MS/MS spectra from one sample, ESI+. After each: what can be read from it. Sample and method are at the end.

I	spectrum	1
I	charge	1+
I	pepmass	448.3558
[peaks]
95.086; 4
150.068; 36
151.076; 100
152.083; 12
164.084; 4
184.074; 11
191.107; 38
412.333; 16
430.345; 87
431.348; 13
Precursor loses H2O to 430.345. Candidate ion formulas, none certain: C24H51NO4P+, score 0.33. It comes off at 7.5 min.

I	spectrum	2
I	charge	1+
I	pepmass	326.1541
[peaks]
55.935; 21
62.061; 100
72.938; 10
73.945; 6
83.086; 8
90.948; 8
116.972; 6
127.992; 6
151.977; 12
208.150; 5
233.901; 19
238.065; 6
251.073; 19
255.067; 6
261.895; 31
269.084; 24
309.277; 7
Low-mass fragments fit 83.086 C6H11+, 62.061 C2H8NO+. It comes off at 7.6 min.

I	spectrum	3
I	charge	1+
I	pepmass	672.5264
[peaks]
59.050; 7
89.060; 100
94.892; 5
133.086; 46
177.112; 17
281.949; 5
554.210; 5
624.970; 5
[M+NH4]+ of C34H70O11; a weak lead is CCCCCCCCCCCCCCOCCOCCOCCOCCOCCOCCOCCOCCOCCOCCO or something close to it. Class: Organooxygen compounds. (p = 0.53). It comes off at 7.7 min.
Candidates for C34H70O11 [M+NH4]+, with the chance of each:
- CCCCCCCCCCCCCCOCCOCCOCCOCCOCCOCCOCCOCCOCCOCCO: 0.53
- none of these: 0.47
Fragment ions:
- 59.050 C3H7O+
- 89.060 C4H9O2+
- 133.086 C6H13O3+
- 177.112 C8H17O4+

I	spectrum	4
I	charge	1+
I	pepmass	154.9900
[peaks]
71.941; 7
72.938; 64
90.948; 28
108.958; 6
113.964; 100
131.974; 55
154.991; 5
Reads as inorganic or metal-containing ion. (p = 0.80). It comes off at 7.6 min.

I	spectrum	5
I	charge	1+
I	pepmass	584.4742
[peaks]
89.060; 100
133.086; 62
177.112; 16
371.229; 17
[M+NH4]+ of C30H62O9; a weak lead is CCCCCCCCCCCCCCOCCOCCOCCOCCOCCOCCOCCOCCO or something close to it. Class: Organooxygen compounds. (p = 0.60). It comes off at 7.7 min.
Candidates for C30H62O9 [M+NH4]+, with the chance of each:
- CCCCCCCCCCCCCCOCCOCCOCCOCCOCCOCCOCCOCCO: 0.60
- none of these: 0.40
Fragment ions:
- 89.060 C4H9O2+
- 133.086 C6H13O3+
- 177.112 C8H17O4+
- 371.229 C16H35O9+

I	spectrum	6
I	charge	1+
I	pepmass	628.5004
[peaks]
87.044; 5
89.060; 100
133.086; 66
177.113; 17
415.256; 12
[M+NH4]+ of C32H66O10; a weak lead is CCCCCCCCCCCCCCOCCOCCOCCOCCOCCOCCOCCOCCOCCO or something close to it. Class: Organooxygen compounds. (p = 0.66). It comes off at 7.7 min.
Candidates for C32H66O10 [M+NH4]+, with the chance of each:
- CCCCCCCCCCCCCCOCCOCCOCCOCCOCCOCCOCCOCCOCCO: 0.66
- none of these: 0.34
Fragment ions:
- 87.044 C4H7O2+
- 89.060 C4H9O2+
- 133.086 C6H13O3+
- 177.113 C8H17O4+
- 415.256 C18H39O10+

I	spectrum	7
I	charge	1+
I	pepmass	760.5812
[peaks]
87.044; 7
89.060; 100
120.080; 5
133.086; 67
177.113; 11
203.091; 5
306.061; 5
[M+NH4]+ of C38H78O13; a weak lead is CCCCCCCCCCCCCCOCCOCCOCCOCCOCCOCCOCCOCCOCCOCCOCCOCCO or something close to it. Class: Organooxygen compounds. (p = 0.65). It comes off at 7.6 min.
Candidates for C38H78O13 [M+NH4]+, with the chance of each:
- CCCCCCCCCCCCCCOCCOCCOCCOCCOCCOCCOCCOCCOCCOCCOCCOCCO: 0.65
- none of these: 0.35
Fragment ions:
- 87.044 C4H7O2+
- 89.060 C4H9O2+
- 133.086 C6H13O3+
- 177.113 C8H17O4+
- 203.091 C9H15O5+

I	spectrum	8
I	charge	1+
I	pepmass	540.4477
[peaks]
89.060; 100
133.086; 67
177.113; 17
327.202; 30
[M+NH4]+ of C28H58O8; a weak lead is CCCCCCCCCCCCCCOCCOCCOCCOCCOCCOCCOCCO or something close to it. Class: Organooxygen compounds. (p = 0.61). It comes off at 7.7 min.
Candidates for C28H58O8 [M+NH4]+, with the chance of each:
- CCCCCCCCCCCCCCOCCOCCOCCOCCOCCOCCOCCO: 0.61
- none of these: 0.39
Fragment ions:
- 327.202 C14H31O8+

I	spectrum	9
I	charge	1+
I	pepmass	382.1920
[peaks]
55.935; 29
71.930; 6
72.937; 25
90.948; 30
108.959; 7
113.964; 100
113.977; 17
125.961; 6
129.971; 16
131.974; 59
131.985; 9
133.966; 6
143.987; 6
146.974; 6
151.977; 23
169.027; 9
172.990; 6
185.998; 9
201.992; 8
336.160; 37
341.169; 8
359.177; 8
Probably not a sample metabolite as such: iron adduct ion, FeC18H34N2O3+. (p = 0.76). It comes off at 7.5 min.

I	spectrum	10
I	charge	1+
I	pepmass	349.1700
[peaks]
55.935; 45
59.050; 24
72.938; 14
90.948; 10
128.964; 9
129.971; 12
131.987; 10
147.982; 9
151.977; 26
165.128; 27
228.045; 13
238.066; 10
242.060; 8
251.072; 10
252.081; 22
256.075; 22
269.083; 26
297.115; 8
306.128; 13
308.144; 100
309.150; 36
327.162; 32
Probably not a sample metabolite as such: iron adduct ion, FeC18H31NO2+. (p = 0.84). It comes off at 7.7 min.

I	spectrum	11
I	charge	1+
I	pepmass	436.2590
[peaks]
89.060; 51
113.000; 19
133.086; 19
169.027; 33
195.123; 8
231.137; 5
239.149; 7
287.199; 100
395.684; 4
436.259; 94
Low-mass fragments fit 133.086 C6H13O3+, 89.060 C4H9O2+. Often a marker: 133.086 (polyethylene glycol unit), 89.060 (polyethylene glycol unit); isomers are possible. It comes off at 7.7 min.

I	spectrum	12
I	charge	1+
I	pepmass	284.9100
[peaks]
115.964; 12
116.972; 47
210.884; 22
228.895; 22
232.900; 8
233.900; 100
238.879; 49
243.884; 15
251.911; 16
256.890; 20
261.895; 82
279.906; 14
Reads as inorganic or metal-containing ion. (p = 0.80). It comes off at 7.6 min.

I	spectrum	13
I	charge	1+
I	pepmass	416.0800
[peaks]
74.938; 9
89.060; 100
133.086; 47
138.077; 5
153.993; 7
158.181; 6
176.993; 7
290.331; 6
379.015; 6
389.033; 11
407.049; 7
Low-mass fragments fit 133.086 C6H13O3+, 89.060 C4H9O2+. Often a marker: 133.086 (polyethylene glycol unit), 89.060 (polyethylene glycol unit); isomers are possible. It comes off at 7.7 min.

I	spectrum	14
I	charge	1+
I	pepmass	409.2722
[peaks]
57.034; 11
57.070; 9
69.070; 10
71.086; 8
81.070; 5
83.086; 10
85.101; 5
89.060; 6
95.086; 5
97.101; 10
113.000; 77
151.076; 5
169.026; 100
Likely formula C20H41O6P ([M+H]+, ion C20H42O6P+). (p = 0.90). It comes off at 7.7 min.
Candidates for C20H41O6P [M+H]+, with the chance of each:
- CCCCCCCCCCCCCCCC1OCC(COP(=O)(O)OC)O1 (in silico): 0.19
- none of these: 0.81
Fragment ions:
- 57.034 C3H5O+
- 57.070 C4H9+
- 69.070 C5H9+
- 71.086 C5H11+
- 81.070 C6H9+
- 83.086 C6H11+
- 85.101 C6H13+
- 89.060 C4H9O2+
- 95.086 C7H11+
- 97.101 C7H13+
- 113.000 CH6O4P+
- 151.076 C9H11O2+
- 169.026 C4H10O5P+

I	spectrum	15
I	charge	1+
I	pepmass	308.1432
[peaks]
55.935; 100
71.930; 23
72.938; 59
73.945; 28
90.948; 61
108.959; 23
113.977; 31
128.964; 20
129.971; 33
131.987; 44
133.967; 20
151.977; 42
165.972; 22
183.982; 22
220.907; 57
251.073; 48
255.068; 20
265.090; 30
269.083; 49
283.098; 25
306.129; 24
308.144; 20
Probably not a sample metabolite as such: iron adduct ion, FeC16H28O2+. (p = 0.92). It comes off at 7.6 min.

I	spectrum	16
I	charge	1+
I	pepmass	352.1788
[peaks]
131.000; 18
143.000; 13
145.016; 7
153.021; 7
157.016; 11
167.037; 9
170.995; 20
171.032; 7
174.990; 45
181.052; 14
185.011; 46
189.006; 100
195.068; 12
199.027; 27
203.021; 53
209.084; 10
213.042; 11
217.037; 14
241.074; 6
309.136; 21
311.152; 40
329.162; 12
Reads as metal adduct ion. (p = 0.76). It comes off at 7.6 min.

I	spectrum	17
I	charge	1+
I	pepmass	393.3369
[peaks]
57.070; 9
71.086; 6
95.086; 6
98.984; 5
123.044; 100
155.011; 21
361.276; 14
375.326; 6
Likely formula C25H44O3 ([M+H]+, ion C25H45O3+). (p = 0.83). It comes off at 7.8 min.
Candidates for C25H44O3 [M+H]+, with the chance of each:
- Miaolinolide, C=C1OC(=O)C(=CCCCCCCCCCCCCCCCCCCC)C1O: 0.06
- [3,4-di(nonoxy)phenyl]methanol, CCCCCCCCCOc1ccc(CO)cc1OCCCCCCCCC: 0.04
- none of these: 0.90
Fragment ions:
- 57.070 C4H9+
- 71.086 C5H11+
- 95.086 C7H11+
- 123.044 C7H7O2+
- 375.326 C25H43O2+ (H2O lost)

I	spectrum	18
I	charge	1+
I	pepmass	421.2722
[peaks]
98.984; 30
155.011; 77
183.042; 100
Best ion formula, uncertain: C21H42O6P+. (p = 0.58). It comes off at 7.6 min.
Fragment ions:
- 98.984 H4O4P+
- 155.011 C3H8O5P+
- 183.042 C5H12O5P+

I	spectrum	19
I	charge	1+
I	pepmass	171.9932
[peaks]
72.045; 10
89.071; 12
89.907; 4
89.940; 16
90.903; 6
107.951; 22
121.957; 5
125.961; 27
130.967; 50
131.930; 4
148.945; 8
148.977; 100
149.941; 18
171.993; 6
Reads as inorganic or metal-containing ion. (p = 0.80). It comes off at 7.6 min.

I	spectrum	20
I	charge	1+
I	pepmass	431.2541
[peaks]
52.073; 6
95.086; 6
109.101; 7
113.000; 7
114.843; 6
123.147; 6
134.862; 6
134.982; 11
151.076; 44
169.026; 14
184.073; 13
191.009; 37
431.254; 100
Best ion formula, uncertain: C24H35N2O5+. This scan alone may not settle the call. (p = 0.87). It comes off at 7.8 min.
Fragment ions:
- 95.086 C7H11+
- 109.101 C8H13+
- 151.076 C9H11O2+
- 184.073 C9H12O4+•
- 431.254 C24H35N2O5+ precursor

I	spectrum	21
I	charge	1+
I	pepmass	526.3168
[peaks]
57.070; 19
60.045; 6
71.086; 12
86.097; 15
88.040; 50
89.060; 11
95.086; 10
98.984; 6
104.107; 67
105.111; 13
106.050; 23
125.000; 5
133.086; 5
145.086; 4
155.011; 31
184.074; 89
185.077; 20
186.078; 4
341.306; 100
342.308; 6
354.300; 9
A weak lead: LPS 18:0, C24H48NO9P, [M+H]+. (p = 0.91). It comes off at 7.6 min.
Fragment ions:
- 57.070 C4H9+
- 60.045 C2H6NO+
- 71.086 C5H11+
- 86.097 C5H12N+
- 88.040 C3H6NO2+
- 89.060 C4H9O2+
- 95.086 C7H11+
- 98.984 H4O4P+
- 104.107 C5H14NO+
- 106.050 C3H8NO3+
- 125.000 C2H6O4P+
- 133.086 C6H13O3+
- 145.086 C7H13O3+
- 155.011 C3H8O5P+
- 184.074 C5H15NO4P+
- 341.306 C21H41O3+ (C3H8NO6P lost)
- 354.300 C21H40NO3+ (C3H9O6P lost)

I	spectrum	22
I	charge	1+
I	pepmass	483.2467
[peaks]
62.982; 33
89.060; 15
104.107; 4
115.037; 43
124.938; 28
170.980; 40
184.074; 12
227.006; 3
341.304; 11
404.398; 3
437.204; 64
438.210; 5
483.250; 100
Precursor loses C2H6O to 437.204. Low-mass fragments fit 104.107 C5H14NO+, 89.060 C4H9O2+. Often a marker: 89.060 (polyethylene glycol unit); isomers are possible. It comes off at 7.7 min.

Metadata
Species: Mus musculus
Instrument: Q Exactive
Sample: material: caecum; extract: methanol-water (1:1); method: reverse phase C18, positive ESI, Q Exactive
Title: ABX 3D Mouse Plates 1-16
